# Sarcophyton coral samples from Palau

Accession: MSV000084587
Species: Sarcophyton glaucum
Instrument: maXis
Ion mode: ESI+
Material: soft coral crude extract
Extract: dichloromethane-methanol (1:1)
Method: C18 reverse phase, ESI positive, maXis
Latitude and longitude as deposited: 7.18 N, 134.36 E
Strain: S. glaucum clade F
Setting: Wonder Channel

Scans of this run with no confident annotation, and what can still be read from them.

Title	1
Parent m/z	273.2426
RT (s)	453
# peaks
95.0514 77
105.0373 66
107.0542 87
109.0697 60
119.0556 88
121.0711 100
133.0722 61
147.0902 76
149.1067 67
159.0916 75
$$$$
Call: Unassigned.

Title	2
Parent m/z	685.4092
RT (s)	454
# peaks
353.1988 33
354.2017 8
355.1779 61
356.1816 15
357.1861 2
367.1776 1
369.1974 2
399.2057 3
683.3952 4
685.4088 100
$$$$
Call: Tentative composition C41H58NaO7+. This ion alone may not settle the call.

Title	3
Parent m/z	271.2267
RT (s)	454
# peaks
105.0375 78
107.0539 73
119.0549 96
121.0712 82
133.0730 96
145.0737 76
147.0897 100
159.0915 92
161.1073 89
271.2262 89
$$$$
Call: No confident match or formula.

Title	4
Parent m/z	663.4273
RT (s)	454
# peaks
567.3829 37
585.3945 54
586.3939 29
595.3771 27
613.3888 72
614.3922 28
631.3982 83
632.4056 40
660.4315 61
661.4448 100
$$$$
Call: Losses from the precursor: CH4O to 631.3982. Tentative composition C41H59O7+.

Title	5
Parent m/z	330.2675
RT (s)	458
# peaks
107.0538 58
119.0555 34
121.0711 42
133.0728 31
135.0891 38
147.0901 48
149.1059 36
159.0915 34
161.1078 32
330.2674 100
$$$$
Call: Fragments with one fitting formula: 161.1078 C10H13N2+.

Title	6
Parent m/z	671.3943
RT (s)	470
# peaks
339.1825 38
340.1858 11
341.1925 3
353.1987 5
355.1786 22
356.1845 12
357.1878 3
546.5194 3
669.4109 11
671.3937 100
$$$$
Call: Formula candidates: C34H59N2O9S+ (70% of fragment height).

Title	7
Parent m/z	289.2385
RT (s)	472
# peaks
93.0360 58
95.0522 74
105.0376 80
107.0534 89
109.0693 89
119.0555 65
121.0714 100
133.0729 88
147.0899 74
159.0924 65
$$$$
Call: No annotation.

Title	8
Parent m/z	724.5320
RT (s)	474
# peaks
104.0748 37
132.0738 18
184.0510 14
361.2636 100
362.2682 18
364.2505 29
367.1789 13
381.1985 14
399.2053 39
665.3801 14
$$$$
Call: Tentative composition C41H75NO7P+. A better scan would help confirm this.

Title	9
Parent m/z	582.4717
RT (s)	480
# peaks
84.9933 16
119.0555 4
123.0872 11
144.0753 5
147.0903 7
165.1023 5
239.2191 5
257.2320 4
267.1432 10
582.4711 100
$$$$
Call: Fragments with one fitting formula: 165.1023 C9H13N2O+.

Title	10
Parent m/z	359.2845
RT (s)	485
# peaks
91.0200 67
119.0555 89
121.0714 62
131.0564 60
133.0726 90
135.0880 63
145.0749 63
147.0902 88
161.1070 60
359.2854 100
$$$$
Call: Not annotated.

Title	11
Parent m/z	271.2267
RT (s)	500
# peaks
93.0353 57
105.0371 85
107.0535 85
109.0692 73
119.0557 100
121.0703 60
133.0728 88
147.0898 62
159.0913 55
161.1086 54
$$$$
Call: No confident match or formula.

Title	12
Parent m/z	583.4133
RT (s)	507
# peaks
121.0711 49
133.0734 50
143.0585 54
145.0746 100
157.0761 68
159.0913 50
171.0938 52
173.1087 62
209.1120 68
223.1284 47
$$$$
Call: Fragments with one fitting formula: 157.0761 C10H9N2+.

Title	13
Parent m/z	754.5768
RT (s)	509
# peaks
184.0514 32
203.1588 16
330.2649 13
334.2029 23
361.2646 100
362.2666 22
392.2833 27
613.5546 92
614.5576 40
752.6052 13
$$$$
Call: Losses from the precursor: C2H8NO4P to 613.5546. Tentative composition C43H81NO7P+.

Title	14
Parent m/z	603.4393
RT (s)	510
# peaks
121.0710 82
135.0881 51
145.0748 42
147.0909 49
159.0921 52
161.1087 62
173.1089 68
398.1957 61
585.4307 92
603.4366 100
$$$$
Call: Not annotated.

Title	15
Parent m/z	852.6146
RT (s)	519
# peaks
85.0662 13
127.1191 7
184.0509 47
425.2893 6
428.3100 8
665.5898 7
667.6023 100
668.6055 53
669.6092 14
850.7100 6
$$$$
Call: Tentative composition C48H87NO9P+.

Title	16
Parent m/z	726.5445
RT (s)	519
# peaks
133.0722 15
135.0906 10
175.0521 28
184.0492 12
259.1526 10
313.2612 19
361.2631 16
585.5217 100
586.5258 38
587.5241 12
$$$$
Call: The ion is C41H77NO7P+.

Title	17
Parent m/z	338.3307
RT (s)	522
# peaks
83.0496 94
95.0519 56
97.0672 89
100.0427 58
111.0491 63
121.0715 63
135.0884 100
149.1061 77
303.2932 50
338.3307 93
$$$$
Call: Losses from the precursor: H2O + NH3 to 303.2932. Fragments with one fitting formula: 83.0496 C5H7O+.

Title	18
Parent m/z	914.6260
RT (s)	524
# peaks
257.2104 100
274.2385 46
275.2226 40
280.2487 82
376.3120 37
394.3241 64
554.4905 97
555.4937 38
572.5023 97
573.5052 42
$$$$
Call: Unknown.

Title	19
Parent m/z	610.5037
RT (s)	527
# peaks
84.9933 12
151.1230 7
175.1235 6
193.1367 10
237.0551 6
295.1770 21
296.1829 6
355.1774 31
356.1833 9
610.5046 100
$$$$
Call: Fragments with one fitting formula: 151.1230 C9H15N2+.

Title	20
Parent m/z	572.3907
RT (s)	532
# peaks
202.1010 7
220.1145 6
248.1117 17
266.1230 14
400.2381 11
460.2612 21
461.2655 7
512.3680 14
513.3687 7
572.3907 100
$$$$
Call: Losses from the precursor: C2H4O2 to 512.3680.

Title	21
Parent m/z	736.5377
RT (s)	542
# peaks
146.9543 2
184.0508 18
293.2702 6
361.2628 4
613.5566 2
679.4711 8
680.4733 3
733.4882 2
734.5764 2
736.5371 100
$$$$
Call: Tentative composition C40H75NNaO9+. This ion alone may not settle the call.

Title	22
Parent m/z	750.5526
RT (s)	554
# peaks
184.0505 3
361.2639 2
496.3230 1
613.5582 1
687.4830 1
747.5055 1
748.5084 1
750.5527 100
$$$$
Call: Tentative composition C41H77NNaO9+. This ion alone may not settle the call.

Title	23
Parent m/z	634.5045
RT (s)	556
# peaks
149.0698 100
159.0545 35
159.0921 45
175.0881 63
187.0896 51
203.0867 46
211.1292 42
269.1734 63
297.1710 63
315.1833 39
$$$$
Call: Not annotated.

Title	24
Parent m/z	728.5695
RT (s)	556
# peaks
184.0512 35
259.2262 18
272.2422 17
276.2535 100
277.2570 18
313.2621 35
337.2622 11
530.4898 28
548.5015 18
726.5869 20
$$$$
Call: Fragment formulas: 276.2535 C15H34NO3+, 259.2262 C15H31O3+. Likely the lipid HexCer 35:2;O3 (C41H77NO9, [M+H]+).

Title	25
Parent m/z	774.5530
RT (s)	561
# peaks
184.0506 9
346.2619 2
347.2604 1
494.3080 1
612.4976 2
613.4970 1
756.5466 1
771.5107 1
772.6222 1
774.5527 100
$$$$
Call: Losses from the precursor: C6H10O5 to 612.4976. Tentative composition C43H77NNaO9+. A better scan would help confirm this.

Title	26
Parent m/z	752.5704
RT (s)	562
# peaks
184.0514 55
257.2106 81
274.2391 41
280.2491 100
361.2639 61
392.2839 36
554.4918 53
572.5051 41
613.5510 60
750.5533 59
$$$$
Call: Losses from the precursor: C6H12O6 to 572.5051. Tentative composition C43H78NO9+.

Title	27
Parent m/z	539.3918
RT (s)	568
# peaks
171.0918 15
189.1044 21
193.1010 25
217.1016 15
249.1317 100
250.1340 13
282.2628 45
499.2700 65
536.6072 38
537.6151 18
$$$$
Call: Fragments with one fitting formula: 171.0918 C11H11N2+.

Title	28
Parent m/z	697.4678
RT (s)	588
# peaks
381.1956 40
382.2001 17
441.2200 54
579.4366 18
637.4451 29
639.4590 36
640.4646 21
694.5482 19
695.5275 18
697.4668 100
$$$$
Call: Losses from the precursor: C2H4O2 to 637.4451. Tentative composition C40H66NaO8+. A better scan would help confirm this.

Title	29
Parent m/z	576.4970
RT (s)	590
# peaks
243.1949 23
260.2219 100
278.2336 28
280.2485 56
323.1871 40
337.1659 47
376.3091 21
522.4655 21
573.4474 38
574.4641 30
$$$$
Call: Losses from the precursor: 3 H2O to 522.4655.

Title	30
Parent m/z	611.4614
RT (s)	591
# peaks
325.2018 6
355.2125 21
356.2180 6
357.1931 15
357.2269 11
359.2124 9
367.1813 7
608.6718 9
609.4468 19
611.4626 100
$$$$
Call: No annotation.

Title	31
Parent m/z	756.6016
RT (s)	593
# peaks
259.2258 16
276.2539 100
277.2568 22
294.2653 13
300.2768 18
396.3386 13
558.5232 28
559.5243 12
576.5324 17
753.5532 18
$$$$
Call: Tentative composition C43H82NO9+. A better scan would help confirm this.

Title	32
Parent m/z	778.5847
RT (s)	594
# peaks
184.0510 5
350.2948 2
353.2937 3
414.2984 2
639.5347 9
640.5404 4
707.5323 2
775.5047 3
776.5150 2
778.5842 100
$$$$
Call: Tentative composition C43H81NNaO9+. This ion alone may not settle the call.

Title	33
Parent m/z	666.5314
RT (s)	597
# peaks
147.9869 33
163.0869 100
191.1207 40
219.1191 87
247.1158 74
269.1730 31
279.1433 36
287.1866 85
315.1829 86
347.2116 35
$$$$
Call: Tentative composition C39H72NO7+. This ion alone may not settle the call.

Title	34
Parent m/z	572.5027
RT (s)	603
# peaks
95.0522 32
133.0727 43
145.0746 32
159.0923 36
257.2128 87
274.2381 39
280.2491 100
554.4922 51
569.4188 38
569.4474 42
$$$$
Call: Losses from the precursor: H2O to 554.4922.
